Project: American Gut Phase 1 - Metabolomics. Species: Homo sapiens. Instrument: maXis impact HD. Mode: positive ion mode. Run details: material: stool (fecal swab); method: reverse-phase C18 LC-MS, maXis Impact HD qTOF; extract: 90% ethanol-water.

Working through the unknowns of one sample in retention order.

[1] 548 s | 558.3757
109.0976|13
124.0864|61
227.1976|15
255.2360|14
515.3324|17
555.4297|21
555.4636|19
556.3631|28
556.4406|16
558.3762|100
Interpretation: By mass alone: 124.0864 C6H10N3+.

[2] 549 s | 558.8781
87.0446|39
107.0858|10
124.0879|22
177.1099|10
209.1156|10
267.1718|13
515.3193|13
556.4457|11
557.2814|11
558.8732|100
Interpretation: By mass alone: 107.0858 C8H11+, 87.0446 C4H7O2+.

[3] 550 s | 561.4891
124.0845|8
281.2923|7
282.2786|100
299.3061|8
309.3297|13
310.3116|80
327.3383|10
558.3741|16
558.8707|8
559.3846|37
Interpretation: Best ion formula, uncertain: C36H65O4+. A better scan would help confirm this. Much of the strong signal is not assigned to this ion.

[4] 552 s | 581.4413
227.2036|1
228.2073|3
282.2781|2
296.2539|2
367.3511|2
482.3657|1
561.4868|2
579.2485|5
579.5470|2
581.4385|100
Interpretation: Best ion formula, uncertain: C32H62NaO7+. Another ion of the same compound would help confirm this.

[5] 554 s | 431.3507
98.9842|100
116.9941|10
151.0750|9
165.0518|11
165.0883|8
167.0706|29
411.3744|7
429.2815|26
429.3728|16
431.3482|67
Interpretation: Best ion formula, uncertain: C28H47O3+. A better scan would help confirm this. Much of the strong signal is not assigned to this ion.

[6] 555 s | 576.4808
87.0425|6
171.1444|10
227.2007|100 = C14H27O2+
228.2018|16
238.9209|5
255.2338|11
283.2593|7
495.1587|7
559.4580|10 = C32H63O7+ (NH3 lost)
574.3647|11
Interpretation: Ion C32H66NO7+, likely [M+NH4]+ of C32H62O7; structure open. A better scan would help confirm this.
Ranked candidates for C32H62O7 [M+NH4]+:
- CCCCCCCCCCCC(=O)OCCOCCOCCOCCOC(=O)CCCCCCCCCCC (21%)
- not listed (79%)

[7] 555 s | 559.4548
88.0487|7
124.0857|16
171.1364|13
199.1693|8 = C12H23O2+
203.1278|7 = C10H19O4+
227.2005|100 = C14H27O2+
228.2083|9
255.2363|14
557.3818|6
557.5228|11
Interpretation: Best ion formula, uncertain: C32H63O7+.
Ranked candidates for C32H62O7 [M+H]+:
- CCCCCCCCCCCC(=O)OCCOCCOCCOCCOC(=O)CCCCCCCCCCC (12%)
- not listed (88%)

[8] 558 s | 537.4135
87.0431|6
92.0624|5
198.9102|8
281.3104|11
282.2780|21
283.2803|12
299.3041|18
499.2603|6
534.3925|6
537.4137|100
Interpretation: Best ion formula, uncertain: C30H58NaO6+. Another ion of the same compound would help confirm this.

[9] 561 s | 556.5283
237.2195|5 = C16H29O+
252.2676|5 = C17H34N+
266.2781|10
284.2937|12 = C18H38NO+
520.5152|10
536.5066|8
538.5162|53 = C34H68NO3+ (H2O lost)
539.5156|18
554.4223|8
556.5305|100 = C34H70NO4+ precursor
Interpretation: Tentatively the lipid Cer 34:0;O3 (C34H69NO4, [M+H]+). A better scan would help confirm this.

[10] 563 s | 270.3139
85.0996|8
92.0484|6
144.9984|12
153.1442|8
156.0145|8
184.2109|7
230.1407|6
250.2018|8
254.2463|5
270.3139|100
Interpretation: Best ion formula, uncertain: C18H40N+. A better scan would help confirm this.

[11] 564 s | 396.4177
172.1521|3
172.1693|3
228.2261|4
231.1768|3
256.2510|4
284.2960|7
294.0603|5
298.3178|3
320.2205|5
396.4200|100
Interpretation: Best ion formula, uncertain: C26H54NO+. A better scan would help confirm this.

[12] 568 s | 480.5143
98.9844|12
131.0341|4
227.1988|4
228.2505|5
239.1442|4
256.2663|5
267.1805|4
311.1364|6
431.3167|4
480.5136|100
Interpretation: Best ion formula, uncertain: C32H66NO+. A better scan would help confirm this.

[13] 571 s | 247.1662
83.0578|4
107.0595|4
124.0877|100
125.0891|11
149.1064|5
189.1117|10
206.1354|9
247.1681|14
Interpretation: Composition C12H19N6+; not identified further. A better scan would help confirm this.

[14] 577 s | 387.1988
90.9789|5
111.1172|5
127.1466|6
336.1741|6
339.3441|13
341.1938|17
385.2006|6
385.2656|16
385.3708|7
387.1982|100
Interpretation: Precursor loses CH2O2 to 341.1938. By mass alone: 111.1172 C8H15+.

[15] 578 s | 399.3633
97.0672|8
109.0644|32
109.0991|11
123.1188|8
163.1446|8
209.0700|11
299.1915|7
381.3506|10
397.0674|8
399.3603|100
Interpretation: Best ion formula, uncertain: C28H47O+.

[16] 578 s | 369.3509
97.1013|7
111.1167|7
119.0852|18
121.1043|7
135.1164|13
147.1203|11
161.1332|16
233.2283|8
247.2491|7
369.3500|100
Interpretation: Best ion formula, uncertain: C27H45+.

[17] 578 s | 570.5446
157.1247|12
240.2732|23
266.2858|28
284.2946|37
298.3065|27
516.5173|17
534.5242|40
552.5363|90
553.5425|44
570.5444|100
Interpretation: Tentatively the lipid Cer 35:0;O3 (C35H71NO4, [M+H]+).

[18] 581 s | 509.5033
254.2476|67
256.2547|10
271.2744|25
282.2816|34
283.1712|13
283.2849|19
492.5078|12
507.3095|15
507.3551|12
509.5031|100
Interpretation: Best ion formula, uncertain: C32H65N2O2+.

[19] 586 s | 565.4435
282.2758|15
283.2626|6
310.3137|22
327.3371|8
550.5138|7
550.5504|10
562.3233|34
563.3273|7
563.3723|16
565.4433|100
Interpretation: Best ion formula, uncertain: C32H62NaO6+. Another ion of the same compound would help confirm this.

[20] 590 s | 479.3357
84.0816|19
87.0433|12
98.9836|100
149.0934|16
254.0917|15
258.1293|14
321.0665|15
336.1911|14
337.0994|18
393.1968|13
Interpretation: By mass alone: 87.0433 C4H7O2+, 84.0816 C5H10N+. Possible markers: 84.0816 (lysine or pipecolate immonium).

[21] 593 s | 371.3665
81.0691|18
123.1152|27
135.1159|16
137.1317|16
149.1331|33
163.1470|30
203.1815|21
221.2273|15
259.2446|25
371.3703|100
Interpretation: By mass alone: 163.1470 C12H19+, 149.1331 C11H17+, 137.1317 C10H17+, 135.1159 C10H15+, 81.0691 C6H9+.

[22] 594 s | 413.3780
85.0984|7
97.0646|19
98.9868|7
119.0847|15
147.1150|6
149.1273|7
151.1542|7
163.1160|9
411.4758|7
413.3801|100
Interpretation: By mass alone: 149.1273 C6H17N2O2+, 119.0847 C9H11+.

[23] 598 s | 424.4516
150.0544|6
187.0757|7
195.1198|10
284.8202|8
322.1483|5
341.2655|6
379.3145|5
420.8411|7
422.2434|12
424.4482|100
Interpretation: Best ion formula, uncertain: C28H58NO+. A better scan would help confirm this.

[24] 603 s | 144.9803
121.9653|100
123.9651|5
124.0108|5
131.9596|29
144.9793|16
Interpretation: Likely inorganic or metal-containing ion.

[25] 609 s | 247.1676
107.0591|5
124.0864|100 = C6H10N3+ (C6H9N3 lost)
125.0922|12
148.0846|6
189.1129|5 = C10H13N4+ (C2H6N2 lost)
247.1671|13 = C12H19N6+ precursor
Interpretation: Best ion formula, uncertain: C12H19N6+. A better scan would help confirm this.

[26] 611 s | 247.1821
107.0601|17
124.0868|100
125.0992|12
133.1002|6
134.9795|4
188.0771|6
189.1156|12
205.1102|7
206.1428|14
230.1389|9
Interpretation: By mass alone: 107.0601 C6H7N2+.

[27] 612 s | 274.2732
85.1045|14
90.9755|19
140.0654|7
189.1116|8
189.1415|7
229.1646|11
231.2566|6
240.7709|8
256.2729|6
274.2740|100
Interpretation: Best ion formula, uncertain: C16H36NO2+. A better scan would help confirm this.

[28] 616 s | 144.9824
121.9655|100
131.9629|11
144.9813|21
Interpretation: Likely inorganic or metal-containing ion.

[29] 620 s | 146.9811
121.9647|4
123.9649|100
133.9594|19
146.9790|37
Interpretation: Likely inorganic or metal-containing ion.

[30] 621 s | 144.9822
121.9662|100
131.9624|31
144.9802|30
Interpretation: Best ion formula, uncertain: C5H2N2NaS+. A better scan would help confirm this. Much of the strong signal is not assigned to this ion.

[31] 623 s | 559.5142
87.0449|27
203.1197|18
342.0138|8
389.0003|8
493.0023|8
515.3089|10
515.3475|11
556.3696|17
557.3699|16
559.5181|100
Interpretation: Best ion formula, uncertain: C34H68N2NaO2+. Another ion of the same compound would help confirm this.

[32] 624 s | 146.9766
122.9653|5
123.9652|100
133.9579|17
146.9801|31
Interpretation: Likely inorganic or metal-containing ion.

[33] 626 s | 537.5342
254.2479|5 = C16H32NO+
281.2938|24 = C18H37N2+
282.2789|100 = C18H36NO+
283.2812|25
299.3052|22 = C18H39N2O+
537.5372|53 = C34H69N2O2+ precursor
Interpretation: Tentatively N-[2-(hexadecanoylamino)ethyl]hexadecanamide, CCCCCCCCCCCCCCCC(=O)NCCNC(=O)CCCCCCCCCCCCCCC or a related isomer (C34H68N2O2, [M+H]+). A better scan would help confirm this.
Ranked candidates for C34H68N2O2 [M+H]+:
- N-[2-(hexadecanoylamino)ethyl]hexadecanamide, CCCCCCCCCCCCCCCC(=O)NCCNC(=O)CCCCCCCCCCCCCCC (63%)
- not listed (37%)

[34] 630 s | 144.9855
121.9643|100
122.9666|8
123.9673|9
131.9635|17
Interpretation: Likely inorganic or metal-containing ion. A better scan would help confirm this.
